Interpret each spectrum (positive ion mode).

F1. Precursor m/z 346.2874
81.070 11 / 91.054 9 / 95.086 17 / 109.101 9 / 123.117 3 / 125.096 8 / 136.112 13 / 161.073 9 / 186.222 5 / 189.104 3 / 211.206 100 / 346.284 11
By mass alone: 136.112 C9H14N+, 125.096 C8H13O+, 109.101 C8H13+, 95.086 C7H11+, 91.054 C7H7+, 81.070 C6H9+. Ranked ion formulas (unconfirmed): C20H41ClNO+ 0.08. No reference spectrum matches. RT = 611 s

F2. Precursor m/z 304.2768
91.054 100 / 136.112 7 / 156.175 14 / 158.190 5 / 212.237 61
By mass alone: 158.190 C10H24N+, 156.175 C10H22N+, 91.054 C7H7+. Often a marker: 91.054 (benzyl or tropylium); isomers are possible. Ranked ion formulas (unconfirmed): C18H39ClN+ 0.12. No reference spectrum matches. RT = 613 s

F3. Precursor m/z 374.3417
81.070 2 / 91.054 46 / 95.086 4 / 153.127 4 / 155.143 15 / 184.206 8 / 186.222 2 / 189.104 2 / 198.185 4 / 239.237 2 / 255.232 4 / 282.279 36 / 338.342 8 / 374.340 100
Ion C25H44NO+, likely [M]+ of C25H44NO; structure open. (p = 0.70). RT = 614 s.
Chance of each structure: benzyl-hexadecanoyl-dimethylazanium, CCCCCCCCCCCCCCCC(=O)[N+](C)(C)Cc1ccccc1 as [M]+ 22% | n-benzyloctadecanamide, CCCCCCCCCCCCCCCCCC(=O)NCc1ccccc1 as [M+H]+ 7% | other 71%
Fragment ions: 374.340: C25H44NO+ (precursor) | 282.279: C18H36NO+ loss of C7H8 | 198.185: C12H24NO+ | 186.222: C12H28N+ | 184.206: C12H26N+ | 155.143: C10H19O+ | 153.127: C10H17O+ | 95.086: C7H11+ | 91.054: C7H7+ | 81.070: C6H9+

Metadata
Source given for the study: environmental samples
Instrument: Q Exactive
Preparation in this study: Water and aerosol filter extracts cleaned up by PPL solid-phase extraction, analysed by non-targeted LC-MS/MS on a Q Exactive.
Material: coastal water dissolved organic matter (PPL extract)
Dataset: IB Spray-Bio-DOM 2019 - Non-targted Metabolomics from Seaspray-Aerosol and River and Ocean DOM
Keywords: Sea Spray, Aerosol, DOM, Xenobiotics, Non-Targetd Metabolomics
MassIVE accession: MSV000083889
